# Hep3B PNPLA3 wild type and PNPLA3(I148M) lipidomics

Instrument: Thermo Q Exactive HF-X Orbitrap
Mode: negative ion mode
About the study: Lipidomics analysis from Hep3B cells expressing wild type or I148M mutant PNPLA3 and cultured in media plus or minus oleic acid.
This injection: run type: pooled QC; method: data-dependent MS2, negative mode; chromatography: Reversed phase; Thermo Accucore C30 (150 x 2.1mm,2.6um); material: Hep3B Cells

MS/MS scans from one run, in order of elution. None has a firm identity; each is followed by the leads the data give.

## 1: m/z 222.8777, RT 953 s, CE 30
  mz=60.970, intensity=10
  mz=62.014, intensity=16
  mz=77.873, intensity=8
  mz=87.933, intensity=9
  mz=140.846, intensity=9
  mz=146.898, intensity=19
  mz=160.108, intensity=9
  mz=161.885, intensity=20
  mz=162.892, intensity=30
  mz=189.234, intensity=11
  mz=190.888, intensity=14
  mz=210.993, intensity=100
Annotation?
Likely inorganic or metal-containing ion. A better scan would help confirm this. (p = 0.78)

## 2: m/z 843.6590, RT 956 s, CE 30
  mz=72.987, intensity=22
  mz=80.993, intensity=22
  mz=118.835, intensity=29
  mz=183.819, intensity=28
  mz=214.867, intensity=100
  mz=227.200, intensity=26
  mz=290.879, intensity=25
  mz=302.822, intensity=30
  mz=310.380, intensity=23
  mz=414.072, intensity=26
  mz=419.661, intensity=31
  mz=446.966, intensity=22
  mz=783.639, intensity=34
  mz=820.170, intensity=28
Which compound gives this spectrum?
Tentative composition C47H92N2O8P-. Some main peaks are unassigned, so the spectrum may be mixed.

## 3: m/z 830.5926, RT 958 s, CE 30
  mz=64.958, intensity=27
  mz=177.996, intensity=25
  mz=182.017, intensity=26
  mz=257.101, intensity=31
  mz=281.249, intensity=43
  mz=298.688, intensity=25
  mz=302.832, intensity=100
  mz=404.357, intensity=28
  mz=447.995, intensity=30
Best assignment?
Tentative composition C45H85NO10P-. A better scan would help confirm this. The spectrum may be mixed.

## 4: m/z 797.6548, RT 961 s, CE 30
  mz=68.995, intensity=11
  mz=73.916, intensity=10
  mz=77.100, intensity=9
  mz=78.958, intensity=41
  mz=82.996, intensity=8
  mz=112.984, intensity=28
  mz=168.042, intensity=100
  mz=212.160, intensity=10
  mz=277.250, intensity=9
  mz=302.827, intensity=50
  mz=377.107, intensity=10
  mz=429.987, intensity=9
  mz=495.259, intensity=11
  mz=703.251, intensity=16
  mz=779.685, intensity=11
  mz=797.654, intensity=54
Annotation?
C46H90N2O6P-; most likely C46H91N2O6P as [M-H]-. No structure assigned.

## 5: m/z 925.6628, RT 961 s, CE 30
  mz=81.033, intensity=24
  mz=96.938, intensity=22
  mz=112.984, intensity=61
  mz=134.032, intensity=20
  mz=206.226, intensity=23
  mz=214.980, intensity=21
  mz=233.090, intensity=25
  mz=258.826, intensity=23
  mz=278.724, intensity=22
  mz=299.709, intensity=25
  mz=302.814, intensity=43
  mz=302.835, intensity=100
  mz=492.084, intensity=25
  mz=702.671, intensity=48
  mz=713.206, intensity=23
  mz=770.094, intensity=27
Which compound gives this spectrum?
Tentative composition C49H95N2NaO10P-. Another ion of the same compound would help confirm this. Some main peaks are unassigned, so the spectrum may be mixed.

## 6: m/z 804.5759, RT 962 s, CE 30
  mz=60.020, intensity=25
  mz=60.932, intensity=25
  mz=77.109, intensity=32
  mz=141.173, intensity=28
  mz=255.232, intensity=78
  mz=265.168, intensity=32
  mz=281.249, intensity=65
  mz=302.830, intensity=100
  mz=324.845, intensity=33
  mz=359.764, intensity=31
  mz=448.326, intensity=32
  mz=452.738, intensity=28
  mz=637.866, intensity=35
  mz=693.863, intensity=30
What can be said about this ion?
The ion is C43H83NO10P-. Some main peaks are unassigned, so the spectrum may be mixed.

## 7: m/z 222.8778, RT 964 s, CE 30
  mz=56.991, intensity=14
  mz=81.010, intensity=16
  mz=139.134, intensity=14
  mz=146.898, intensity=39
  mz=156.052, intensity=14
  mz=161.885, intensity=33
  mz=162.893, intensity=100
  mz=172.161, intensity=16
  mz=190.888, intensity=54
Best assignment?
Likely inorganic or metal-containing ion. (p = 0.80)

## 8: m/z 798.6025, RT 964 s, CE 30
  mz=78.958, intensity=32
  mz=112.985, intensity=28
  mz=127.115, intensity=13
  mz=146.852, intensity=13
  mz=153.002, intensity=14
  mz=168.042, intensity=47, ion=C4H11NO4P-
  mz=253.217, intensity=100, ion=C16H29O2-
  mz=281.248, intensity=25, ion=C18H33O2-
  mz=283.263, intensity=14, ion=C18H35O2-
  mz=302.833, intensity=82
  mz=335.295, intensity=81, ion=C22H39O2-
  mz=365.342, intensity=23, ion=C24H45O2-
  mz=397.318, intensity=12
  mz=448.138, intensity=13
  mz=475.237, intensity=14
  mz=513.707, intensity=14
  mz=514.451, intensity=14
  mz=704.541, intensity=17
  mz=704.599, intensity=22
  mz=784.062, intensity=13
Annotation?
C45H85NO8P-; most likely C45H86NO8P as [M-H]-. No structure assigned. Likely class: Glycerophospholipids. A better scan would help confirm this. (p = 0.91)

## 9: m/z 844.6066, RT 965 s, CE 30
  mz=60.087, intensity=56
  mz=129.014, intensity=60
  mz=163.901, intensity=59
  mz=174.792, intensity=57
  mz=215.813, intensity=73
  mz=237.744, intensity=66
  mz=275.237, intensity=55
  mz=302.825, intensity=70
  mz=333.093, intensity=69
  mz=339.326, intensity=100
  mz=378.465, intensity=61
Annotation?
Tentative composition C46H87NO10P-. Some main peaks are unassigned, so the spectrum may be mixed.

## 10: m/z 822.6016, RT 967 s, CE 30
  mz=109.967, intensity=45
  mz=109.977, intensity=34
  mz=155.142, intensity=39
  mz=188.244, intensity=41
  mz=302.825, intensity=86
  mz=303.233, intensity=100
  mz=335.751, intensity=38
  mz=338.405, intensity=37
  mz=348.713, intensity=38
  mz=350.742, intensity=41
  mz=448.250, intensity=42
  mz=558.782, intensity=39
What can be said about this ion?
Tentative composition C47H85NO8P-.

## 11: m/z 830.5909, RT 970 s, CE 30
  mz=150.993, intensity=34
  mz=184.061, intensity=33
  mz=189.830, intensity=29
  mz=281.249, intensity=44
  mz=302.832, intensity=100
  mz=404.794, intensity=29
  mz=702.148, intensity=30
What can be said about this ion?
Tentative composition C45H85NO10P-. Some main peaks are unassigned, so the spectrum may be mixed.

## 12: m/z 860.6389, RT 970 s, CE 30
  mz=150.166, intensity=22
  mz=255.232, intensity=60, ion=C16H31O2-
  mz=281.249, intensity=100, ion=C18H33O2-
  mz=283.263, intensity=30, ion=C18H35O2-
  mz=309.280, intensity=50, ion=C20H37O2-
  mz=337.310, intensity=40, ion=C22H41O2-
  mz=385.388, intensity=26
  mz=415.189, intensity=22, ion=C20H32O7P-
  mz=450.452, intensity=23
  mz=461.786, intensity=24
  mz=580.897, intensity=23
  mz=585.596, intensity=22, ion=C41H77O-
  mz=621.609, intensity=28
  mz=730.885, intensity=26
  mz=733.922, intensity=29
Annotation?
Likely the lipid PC 38:1 (C46H90NO8P, [M+HCOO]-). (p = 0.81)

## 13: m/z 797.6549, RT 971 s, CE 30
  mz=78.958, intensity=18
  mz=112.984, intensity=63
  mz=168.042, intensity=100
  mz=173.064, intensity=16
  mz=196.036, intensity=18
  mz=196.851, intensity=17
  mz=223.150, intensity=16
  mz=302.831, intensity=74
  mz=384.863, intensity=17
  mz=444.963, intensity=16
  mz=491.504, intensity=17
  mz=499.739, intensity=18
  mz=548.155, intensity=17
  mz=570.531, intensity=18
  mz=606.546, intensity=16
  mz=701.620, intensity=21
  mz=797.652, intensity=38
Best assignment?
The ion is C46H90N2O6P-. A better scan would help confirm this. The spectrum may be mixed.

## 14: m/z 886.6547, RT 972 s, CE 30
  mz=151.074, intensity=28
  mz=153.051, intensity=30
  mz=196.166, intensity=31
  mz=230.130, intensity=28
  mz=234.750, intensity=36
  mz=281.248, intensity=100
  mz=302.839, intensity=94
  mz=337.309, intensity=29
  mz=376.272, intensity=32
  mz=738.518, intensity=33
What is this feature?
Likely the lipid PC 40:2 (C48H92NO8P, [M+HCOO]-).

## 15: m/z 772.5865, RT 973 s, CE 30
  mz=62.067, intensity=19
  mz=91.979, intensity=21
  mz=168.043, intensity=72, ion=C4H11NO4P-
  mz=253.217, intensity=100, ion=C16H29O2-
  mz=278.112, intensity=18
  mz=287.235, intensity=21
  mz=302.827, intensity=70
  mz=339.327, intensity=37, ion=C22H43O2-
  mz=476.769, intensity=19
  mz=491.082, intensity=22
  mz=508.399, intensity=25, ion=C30H54NO5-
Best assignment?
A weak lead: PE 38:1, C43H84NO8P, [M-H]-. (p = 0.63)

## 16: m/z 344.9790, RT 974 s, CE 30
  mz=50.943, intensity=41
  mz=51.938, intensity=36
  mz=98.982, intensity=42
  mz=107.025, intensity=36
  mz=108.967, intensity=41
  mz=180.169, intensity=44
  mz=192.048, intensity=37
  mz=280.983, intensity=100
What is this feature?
Likely inorganic or metal-containing ion. (p = 0.65)
